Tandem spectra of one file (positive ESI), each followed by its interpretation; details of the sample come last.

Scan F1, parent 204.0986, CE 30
75.0555 28 C2H7N2O+
84.0446 17 C4H6NO+
101.0712 3
129.0663 7 C5H9N2O2+ (loss of C2H5NO2)
130.0503 96 C5H8NO3+ (loss of C2H6N2O)
141.0663 6 C6H9N2O2+ (loss of CH5NO2)
147.0768 26 C5H11N2O3+ (loss of C2H3NO)
152.0348 5
169.0613 11 C7H9N2O3+ (loss of H2O + NH3)
170.0452 100
186.0883 8 C7H12N3O3+ (loss of H2O)
187.0719 40 C7H11N2O4+ (loss of NH3)
204.0996 10 precursor
Result: The ion is C7H14N3O4+. Class: Carboxylic acids and derivatives. (p = 1.00). Observed at 565 s.

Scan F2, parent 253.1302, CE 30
70.0654 4
88.0396 2
110.0716 100 C5H8N3+
116.0710 11 C5H10NO2+
138.0665 8 C6H8N3O+
156.0772 17 C6H10N3O2+ (loss of C5H7NO)
166.0545 3
189.0879 7
207.1251 2
235.1197 66 C11H15N4O2+ (loss of H2O)
253.1301 21 precursor
Result: Tentatively Histidylproline, NC(Cc1c[nH]cn1)C(=O)N1CCCC1C(=O)O or a related isomer (C11H16N4O3, [M+H]+). Class: Carboxylic acids and derivatives. (p = 0.54). Observed at 565 s.
Possible structures for C11H16N4O3 [M+H]+ (probability): Histidylproline, NC(Cc1c[nH]cn1)C(=O)N1CCCC1C(=O)O (0.54); Pro-His, O=C(O)C(Cc1cnc[nH]1)NC(=O)C1CCCN1 (0.03); something else (0.43)

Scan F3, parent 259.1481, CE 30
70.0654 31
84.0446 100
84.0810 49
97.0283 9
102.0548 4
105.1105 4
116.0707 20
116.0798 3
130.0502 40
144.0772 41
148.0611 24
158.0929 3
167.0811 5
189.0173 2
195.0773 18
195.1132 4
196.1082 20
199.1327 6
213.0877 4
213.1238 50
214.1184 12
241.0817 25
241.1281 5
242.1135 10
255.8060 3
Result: Small ions: 116.0707 C5H10NO2+, 97.0283 C5H5O2+, 84.0810 C5H10N+, 84.0446 C4H6NO+, 70.0654 C4H8N+. Often a marker: 84.0810 (lysine or pipecolate immonium), 84.0446 (glutamate or glutamine fragment), 70.0654 (proline immonium); isomers are possible. No confident formula. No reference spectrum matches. Observed at 561 s.

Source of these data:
Organism or sample type: Homo sapiens
Mass spectrometer: Thermo Q Exactive Plus Orbitrap
Study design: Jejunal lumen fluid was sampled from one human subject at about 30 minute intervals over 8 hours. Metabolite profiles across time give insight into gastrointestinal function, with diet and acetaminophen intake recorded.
Time: time point 10
Method: HILIC, positive mode
Material: jejunum lumen supernatant
Run details: factor: Time point 10
Dataset: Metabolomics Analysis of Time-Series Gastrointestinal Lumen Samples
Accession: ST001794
